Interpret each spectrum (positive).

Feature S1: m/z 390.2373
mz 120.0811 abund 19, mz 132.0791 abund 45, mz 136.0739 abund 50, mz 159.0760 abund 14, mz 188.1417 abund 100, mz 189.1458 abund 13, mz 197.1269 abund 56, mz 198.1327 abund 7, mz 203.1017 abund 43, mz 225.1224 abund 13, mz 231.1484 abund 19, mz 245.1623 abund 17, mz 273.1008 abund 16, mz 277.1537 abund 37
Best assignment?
Best ion formula, uncertain: C21H32N3O4+. A better scan would help confirm this. Elutes at 415 s.
Annotated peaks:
- 277.1537 = C15H21N2O3+
- 245.1623 = C15H21N2O+
- 231.1484 = C14H19N2O+
- 225.1224 = C11H17N2O3+
- 203.1017 = C8H15N2O4+
- 197.1269 = C10H17N2O2+
- 188.1417 = C13H18N+
- 159.0760 = C6H11N2O3+
- 136.0739 = C8H10NO+
- 132.0791 = C9H10N+

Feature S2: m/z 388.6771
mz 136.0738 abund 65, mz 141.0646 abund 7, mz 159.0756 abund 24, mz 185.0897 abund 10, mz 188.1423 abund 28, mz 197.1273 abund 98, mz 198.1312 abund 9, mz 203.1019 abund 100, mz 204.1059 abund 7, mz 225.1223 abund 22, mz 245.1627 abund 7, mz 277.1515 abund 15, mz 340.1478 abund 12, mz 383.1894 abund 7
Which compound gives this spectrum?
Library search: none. No confident formula. By mass alone: 141.0646 C6H9N2O2+. Elutes at 417 s.

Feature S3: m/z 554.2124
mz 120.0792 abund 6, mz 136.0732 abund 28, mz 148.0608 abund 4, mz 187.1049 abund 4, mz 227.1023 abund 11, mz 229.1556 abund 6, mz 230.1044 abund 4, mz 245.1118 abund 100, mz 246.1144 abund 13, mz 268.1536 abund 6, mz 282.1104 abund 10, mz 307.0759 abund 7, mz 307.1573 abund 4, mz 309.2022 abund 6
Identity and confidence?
Best ion formula, uncertain: C28H32N3O9+. A better scan would help confirm this. Elutes at 422 s.
Annotated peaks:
- 307.0759 = C10H15N2O9+
- 282.1104 = C17H16NO3+
- 268.1536 = C14H22NO4+
- 245.1118 = C10H17N2O5+
- 229.1556 = C16H21O+
- 227.1023 = C13H13N3O+•
- 187.1049 = C8H15N2O3+
- 120.0792 = C8H10N+

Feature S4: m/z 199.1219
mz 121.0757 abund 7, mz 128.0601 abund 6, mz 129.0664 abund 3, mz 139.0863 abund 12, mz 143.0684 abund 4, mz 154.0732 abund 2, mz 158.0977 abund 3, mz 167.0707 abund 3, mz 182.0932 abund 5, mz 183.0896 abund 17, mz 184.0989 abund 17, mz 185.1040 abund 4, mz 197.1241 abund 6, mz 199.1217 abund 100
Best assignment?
Ion C13H15N2+, likely [M+H]+ of C13H14N2; structure open. A better scan would help confirm this. Elutes at 427 s.
Annotated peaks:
- 199.1217 = precursor
- 184.0989 = C12H12N2+•
- 183.0896 = C12H11N2+
- 167.0707 = C12H9N+•
- 128.0601 = C10H8+•
- 121.0757 = C7H9N2+
Structure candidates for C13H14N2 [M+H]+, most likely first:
- 3-benzyl-2,5-dimethylpyrazine, Cc1cnc(C)c(Cc2ccccc2)n1 (14%)
- 2-benzyl-3,5-dimethylpyrazine, Cc1cnc(Cc2ccccc2)c(C)n1 (6%)
- 5-benzyl-2,3-dimethylpyrazine, Cc1ncc(Cc2ccccc2)nc1C (6%)
- something else (74%)

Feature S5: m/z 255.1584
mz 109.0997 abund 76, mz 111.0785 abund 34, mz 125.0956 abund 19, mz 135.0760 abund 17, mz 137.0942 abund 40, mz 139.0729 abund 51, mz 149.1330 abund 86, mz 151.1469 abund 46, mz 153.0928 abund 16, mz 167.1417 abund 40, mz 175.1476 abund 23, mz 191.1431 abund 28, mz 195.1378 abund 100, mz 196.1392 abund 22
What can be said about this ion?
Ion formula C14H23O4+; adduct and structure open. A better scan would help confirm this. Elutes at 428 s.

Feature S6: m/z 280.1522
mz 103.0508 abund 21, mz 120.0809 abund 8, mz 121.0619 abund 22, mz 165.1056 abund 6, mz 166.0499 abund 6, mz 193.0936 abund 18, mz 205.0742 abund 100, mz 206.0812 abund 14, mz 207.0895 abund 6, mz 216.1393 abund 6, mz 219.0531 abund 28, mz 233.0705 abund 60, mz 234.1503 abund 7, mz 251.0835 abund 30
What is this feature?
Best ion formula, uncertain: C15H22NO4+. Some main peaks are unassigned, so the spectrum may be mixed. Elutes at 431 s.

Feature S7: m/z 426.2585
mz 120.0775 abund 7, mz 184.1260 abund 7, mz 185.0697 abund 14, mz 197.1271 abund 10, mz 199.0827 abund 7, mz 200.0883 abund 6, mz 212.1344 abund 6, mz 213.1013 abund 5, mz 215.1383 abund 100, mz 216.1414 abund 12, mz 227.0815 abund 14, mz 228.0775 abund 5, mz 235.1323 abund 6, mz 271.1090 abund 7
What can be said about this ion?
Best ion formula, uncertain: C21H36N3O6+. A better scan would help confirm this. Elutes at 435 s.
Annotated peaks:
- 228.0775 = C17H10N+
- 215.1383 = C10H19N2O3+
- 213.1013 = C13H13N2O+
- 197.1271 = C10H17N2O2+
- 185.0697 = C11H9N2O+

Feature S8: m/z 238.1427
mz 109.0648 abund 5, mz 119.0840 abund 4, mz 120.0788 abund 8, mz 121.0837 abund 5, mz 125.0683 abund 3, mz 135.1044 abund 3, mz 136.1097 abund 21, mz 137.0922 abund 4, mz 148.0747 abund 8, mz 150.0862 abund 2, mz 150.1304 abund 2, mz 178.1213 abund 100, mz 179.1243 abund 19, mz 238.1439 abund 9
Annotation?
Ion C13H20NO3+, likely [M+H]+ of C13H19NO3; structure open. A better scan would help confirm this. Elutes at 435 s.
Annotated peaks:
- 238.1439 = precursor
- 178.1213 = C11H16NO+
- 148.0747 = C9H10NO+
- 120.0788 = C8H10N+
- 109.0648 = C7H9O+

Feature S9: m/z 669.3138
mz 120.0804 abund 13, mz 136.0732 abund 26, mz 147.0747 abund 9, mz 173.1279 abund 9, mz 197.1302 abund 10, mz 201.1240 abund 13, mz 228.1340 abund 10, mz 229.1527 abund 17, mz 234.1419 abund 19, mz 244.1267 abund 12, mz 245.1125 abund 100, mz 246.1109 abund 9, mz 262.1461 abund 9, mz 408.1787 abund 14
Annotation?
Best ion formula, uncertain: C39H45N2O8+. A better scan would help confirm this. Elutes at 436 s.
Annotated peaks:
- 408.1787 = C24H26NO5+
- 246.1109 = C14H16NO3+
- 245.1125 = C10H17N2O5+
- 229.1527 = C11H21N2O3+
- 197.1302 = C15H17+
- 173.1279 = C8H17N2O2+
- 147.0747 = C5H11N2O3+
- 120.0804 = C8H10N+

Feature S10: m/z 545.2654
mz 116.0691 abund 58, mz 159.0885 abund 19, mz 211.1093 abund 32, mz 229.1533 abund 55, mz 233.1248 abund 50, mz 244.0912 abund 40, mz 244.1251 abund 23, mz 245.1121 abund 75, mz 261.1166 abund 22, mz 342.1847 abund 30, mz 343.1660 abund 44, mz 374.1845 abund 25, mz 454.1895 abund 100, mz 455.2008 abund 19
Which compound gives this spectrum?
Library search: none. No confident formula. Mass differences fit C8H13NO5 to 342.1847. By mass alone: 116.0691 C5H10NO2+. Elutes at 438 s.

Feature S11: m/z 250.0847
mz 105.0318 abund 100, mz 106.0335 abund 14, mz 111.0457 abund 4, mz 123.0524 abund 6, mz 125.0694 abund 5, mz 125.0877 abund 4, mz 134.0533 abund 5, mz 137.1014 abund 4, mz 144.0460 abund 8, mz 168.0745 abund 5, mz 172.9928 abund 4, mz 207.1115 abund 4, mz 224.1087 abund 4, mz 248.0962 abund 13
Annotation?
Ion formula C16H12NO2+; adduct and structure open. A better scan would help confirm this. Elutes at 441 s.
Annotated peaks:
- 105.0318 = C7H5O+

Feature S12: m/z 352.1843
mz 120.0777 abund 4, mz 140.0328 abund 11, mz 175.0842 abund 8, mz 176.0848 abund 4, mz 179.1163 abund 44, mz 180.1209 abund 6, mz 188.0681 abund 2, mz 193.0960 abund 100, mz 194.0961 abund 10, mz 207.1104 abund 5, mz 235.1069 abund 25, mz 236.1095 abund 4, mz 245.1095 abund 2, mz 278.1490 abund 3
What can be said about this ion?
Best ion formula, uncertain: C17H26N3O5+. Elutes at 442 s.
Annotated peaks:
- 235.1069 = C12H15N2O3+
- 207.1104 = C11H15N2O2+
- 193.0960 = C10H13N2O2+
- 179.1163 = C10H15N2O+
- 175.0842 = C10H11N2O+
- 140.0328 = C6H6NO3+

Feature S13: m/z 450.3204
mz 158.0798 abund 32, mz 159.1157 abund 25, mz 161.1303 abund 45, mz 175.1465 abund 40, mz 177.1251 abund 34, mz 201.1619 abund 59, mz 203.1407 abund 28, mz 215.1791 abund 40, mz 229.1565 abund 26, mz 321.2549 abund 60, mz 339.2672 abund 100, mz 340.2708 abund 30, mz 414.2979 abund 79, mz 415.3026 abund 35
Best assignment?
[M+H]+ of C26H43NO5; best candidate, uncertain: Glycoursodeoxycholic acid, CC(CCC(=O)NCC(=O)O)C1CCC2C3C(O)CC4CC(O)CCC4(C)C3CCC12C. Likely class: Steroids and steroid derivatives. Elutes at 445 s.
Annotated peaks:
- 414.2979 = C26H40NO3+
- 339.2672 = C24H35O+
- 321.2549 = C24H33+
- 229.1565 = C16H21O+
- 203.1407 = C14H19O+
- 201.1619 = C15H21+
- 177.1251 = C12H17O+
- 175.1465 = C13H19+
- 161.1303 = C12H17+
- 159.1157 = C12H15+
- 158.0798 = C7H12NO3+
Structure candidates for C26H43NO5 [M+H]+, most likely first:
- Glycoursodeoxycholic acid, CC(CCC(=O)NCC(=O)O)C1CCC2C3C(O)CC4CC(O)CCC4(C)C3CCC12C (53%)
- glycodeoxycholic acid, CC(CCC(=O)NCC(=O)O)C1CCC2C3CCC4CC(O)CCC4(C)C3CC(O)C12C (3%)
- something else (44%)

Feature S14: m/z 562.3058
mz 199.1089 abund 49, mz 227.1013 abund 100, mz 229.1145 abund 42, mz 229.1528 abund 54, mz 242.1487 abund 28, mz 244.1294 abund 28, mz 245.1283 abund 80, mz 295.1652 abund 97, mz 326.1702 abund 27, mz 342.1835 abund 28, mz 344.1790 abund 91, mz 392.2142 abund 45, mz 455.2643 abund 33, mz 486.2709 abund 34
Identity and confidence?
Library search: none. No confident formula. Elutes at 447 s.

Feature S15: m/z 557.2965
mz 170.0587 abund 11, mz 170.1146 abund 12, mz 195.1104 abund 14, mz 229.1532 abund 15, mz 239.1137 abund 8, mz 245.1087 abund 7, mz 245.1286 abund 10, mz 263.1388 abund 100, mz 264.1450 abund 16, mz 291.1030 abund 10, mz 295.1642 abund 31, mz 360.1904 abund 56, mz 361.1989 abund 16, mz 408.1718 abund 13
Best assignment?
Ion C29H41N4O7+, likely [M+H]+ of C29H40N4O7; structure open. Likely class: Polypeptides. A better scan would help confirm this. Elutes at 447 s.
Annotated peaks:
- 408.1718 = C19H26N3O7+
- 295.1642 = C15H23N2O4+
- 263.1388 = C17H17N3+•
- 229.1532 = C11H21N2O3+
- 195.1104 = C10H15N2O2+
- 170.0587 = C11H8NO+

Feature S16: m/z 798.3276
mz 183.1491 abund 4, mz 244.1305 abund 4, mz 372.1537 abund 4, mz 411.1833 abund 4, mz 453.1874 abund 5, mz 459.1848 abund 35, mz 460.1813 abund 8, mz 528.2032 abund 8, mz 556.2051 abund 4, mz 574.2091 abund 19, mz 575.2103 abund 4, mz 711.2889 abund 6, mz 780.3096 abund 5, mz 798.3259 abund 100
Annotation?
Ion C35H49N7NaO13+, likely [M+Na]+ of C35H49N7O13; structure open. Likely class: Polypeptides. Another ion of the same compound would help confirm this. Elutes at 450 s.
Annotated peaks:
- 798.3259 = precursor
- 780.3096 = C35H47N7NaO12+
- 244.1305 = C15H18NO2+

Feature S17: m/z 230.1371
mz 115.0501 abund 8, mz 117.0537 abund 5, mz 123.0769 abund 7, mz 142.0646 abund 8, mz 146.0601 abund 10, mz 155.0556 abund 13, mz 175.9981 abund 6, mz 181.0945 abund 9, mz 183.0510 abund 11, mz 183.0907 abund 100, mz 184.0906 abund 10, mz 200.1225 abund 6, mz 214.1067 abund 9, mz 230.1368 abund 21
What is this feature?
Best ion formula, uncertain: C11H20NO4+. A better scan would help confirm this. Elutes at 461 s.

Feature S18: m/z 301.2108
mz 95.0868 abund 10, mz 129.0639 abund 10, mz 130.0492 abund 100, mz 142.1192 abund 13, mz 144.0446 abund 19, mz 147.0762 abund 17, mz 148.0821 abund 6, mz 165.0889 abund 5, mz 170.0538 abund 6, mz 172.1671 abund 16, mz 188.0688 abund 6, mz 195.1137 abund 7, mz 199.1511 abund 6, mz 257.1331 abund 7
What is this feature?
Ion C15H29N2O4+, likely [M+H]+ of C15H28N2O4; structure open. A better scan would help confirm this. Elutes at 462 s.
Annotated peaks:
- 172.1671 = C10H22NO+
- 165.0889 = C10H13O2+
- 130.0492 = C5H8NO3+
- 129.0639 = C5H9N2O2+
Structure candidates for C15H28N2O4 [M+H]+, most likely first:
- Gln-C10:0, CCCCCCCCCC(=O)NC(CCC(N)=O)C(=O)O (39%)
- something else (61%)

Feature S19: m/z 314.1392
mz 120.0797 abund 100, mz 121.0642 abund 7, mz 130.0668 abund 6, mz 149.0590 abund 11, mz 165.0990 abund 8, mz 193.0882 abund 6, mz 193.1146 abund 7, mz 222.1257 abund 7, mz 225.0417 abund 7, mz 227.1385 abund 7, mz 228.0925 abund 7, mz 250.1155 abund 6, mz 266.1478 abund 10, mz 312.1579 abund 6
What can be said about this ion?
Ion C18H20NO4+, likely [M+H]+ of C18H19NO4; structure open. A better scan would help confirm this. Elutes at 475 s.
Annotated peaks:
- 222.1257 = C16H16N+
- 149.0590 = C9H9O2+
- 121.0642 = C8H9O+
- 120.0797 = C8H10N+
Structure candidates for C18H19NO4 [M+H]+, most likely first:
- O=C(CCc1ccc(O)cc1)NC(Cc1ccccc1)C(=O)O (11%)
- 2-[[2-(4-methoxyphenyl)acetyl]amino]-3-phenylpropanoic acid, COc1ccc(CC(=O)NC(Cc2ccccc2)C(=O)O)cc1 (10%)
- 2-[[2-(3-methoxyphenyl)acetyl]amino]-3-phenylpropanoic acid, COc1cccc(CC(=O)NC(Cc2ccccc2)C(=O)O)c1 (8%)
- 2-(3-phenoxypropanoylamino)-3-phenylpropanoic acid, O=C(CCOc1ccccc1)NC(Cc1ccccc1)C(=O)O (4%)
- something else (67%)

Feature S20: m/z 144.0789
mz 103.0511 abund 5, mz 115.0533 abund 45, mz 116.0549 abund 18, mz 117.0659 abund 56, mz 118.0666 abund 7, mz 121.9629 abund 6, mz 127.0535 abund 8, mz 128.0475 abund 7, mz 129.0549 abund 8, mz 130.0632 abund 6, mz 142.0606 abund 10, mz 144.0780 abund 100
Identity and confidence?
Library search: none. No confident formula. By mass alone: 130.0632 C9H8N+, 128.0475 C9H6N+, 127.0535 C10H7+, 115.0533 C9H7+. Elutes at 475 s.

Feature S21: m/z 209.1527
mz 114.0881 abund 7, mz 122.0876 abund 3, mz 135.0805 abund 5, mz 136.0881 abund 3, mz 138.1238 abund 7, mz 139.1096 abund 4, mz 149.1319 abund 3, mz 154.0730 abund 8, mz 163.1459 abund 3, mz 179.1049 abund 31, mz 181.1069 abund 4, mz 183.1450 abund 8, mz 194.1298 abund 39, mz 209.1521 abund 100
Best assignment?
Ion formula C13H21O2+; adduct and structure open. Elutes at 477 s.

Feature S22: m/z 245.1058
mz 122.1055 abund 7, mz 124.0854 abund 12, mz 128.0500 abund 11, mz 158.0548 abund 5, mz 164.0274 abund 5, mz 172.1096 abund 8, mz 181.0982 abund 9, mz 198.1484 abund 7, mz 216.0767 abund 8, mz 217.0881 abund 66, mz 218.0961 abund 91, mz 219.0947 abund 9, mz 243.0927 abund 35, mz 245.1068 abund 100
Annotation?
Best ion formula, uncertain: C17H13N2+. A better scan would help confirm this. Elutes at 479 s.

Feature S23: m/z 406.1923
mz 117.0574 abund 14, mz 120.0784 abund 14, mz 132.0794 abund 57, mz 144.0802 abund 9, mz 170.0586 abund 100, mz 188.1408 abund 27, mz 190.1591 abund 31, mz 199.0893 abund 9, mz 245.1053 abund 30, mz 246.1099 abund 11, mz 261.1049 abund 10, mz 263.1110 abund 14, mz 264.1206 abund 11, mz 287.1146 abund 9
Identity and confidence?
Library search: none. No confident formula. By mass alone: 144.0802 C10H10N+, 132.0794 C9H10N+. Elutes at 487 s.

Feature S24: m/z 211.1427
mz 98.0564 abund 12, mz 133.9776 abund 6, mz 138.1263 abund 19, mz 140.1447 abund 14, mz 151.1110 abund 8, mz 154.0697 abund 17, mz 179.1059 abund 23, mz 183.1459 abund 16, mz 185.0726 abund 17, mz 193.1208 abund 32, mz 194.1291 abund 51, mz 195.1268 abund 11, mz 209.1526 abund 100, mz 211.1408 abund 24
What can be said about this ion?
Best ion formula, uncertain: C11H19N2O2+. The call may need more than this one scan. Some main peaks are unassigned, so the spectrum may be mixed. Elutes at 489 s.

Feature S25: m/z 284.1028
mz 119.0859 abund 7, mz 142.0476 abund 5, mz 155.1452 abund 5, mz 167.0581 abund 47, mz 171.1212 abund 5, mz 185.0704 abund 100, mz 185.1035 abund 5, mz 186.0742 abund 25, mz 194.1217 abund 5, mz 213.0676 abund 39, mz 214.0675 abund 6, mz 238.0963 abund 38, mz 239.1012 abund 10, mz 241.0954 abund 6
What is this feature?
Best ion formula, uncertain: C15H14N3O3+. A better scan would help confirm this. Elutes at 489 s.
Annotated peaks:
- 241.0954 = C14H13N2O2+
- 238.0963 = C14H12N3O+
- 185.0704 = C11H9N2O+
- 167.0581 = C11H7N2+
- 142.0476 = C6H8NO3+

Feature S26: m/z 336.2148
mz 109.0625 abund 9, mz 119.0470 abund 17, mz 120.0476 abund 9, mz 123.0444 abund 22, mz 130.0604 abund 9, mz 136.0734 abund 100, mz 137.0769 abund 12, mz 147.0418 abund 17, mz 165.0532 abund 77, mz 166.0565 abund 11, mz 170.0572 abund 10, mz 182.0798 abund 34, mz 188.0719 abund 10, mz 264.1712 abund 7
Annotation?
Ion formula C19H30NO4+; adduct and structure open. A better scan would help confirm this. Elutes at 492 s.

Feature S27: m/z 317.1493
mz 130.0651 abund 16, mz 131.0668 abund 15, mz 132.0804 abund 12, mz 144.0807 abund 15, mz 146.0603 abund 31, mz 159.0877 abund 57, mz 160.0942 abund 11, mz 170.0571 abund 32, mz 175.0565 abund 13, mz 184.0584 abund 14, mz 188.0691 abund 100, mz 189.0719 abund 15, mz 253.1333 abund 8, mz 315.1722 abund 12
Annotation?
Ion C17H21N2O4+, likely [M+H]+ of C17H20N2O4; structure open. A better scan would help confirm this. Elutes at 492 s.
Annotated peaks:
- 188.0691 = C11H10NO2+
- 184.0584 = C8H10NO4+
- 132.0804 = C9H10N+
Structure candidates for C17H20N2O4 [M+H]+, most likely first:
- CC(=O)CCCC(=O)NC(Cc1c[nH]c2ccccc12)C(=O)O (in silico) (10%)
- something else (90%)

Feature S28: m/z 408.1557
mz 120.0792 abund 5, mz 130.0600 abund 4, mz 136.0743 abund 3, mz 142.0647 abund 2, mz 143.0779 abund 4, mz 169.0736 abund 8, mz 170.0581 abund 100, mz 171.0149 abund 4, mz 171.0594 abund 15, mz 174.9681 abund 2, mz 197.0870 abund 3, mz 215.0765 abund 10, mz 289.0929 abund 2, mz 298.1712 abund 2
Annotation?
Ion C22H22N3O5+, likely [M+H]+ of C22H21N3O5; structure open. Elutes at 492 s.
Annotated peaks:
- 215.0765 = C9H13NO5+•
- 170.0581 = C11H8NO+
- 169.0736 = C11H9N2+
- 120.0792 = C8H10N+

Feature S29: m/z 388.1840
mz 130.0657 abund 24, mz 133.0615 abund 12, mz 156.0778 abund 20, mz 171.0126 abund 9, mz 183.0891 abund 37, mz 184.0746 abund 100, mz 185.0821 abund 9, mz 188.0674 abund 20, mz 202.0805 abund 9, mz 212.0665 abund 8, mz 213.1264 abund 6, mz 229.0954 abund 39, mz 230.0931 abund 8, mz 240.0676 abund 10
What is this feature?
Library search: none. No confident formula. Elutes at 500 s.

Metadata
Organism or sample type: Staphylococcus aureus
Mass spectrometer: maXis
Sample metadata: strain: JE2; material: culture supernatant XAD16 extract; method: C18 reversed phase, ESI positive, maXis Q-TOF; treatment: monoculture; medium: BHI liquid medium; setting: anaerobic culture
Dataset: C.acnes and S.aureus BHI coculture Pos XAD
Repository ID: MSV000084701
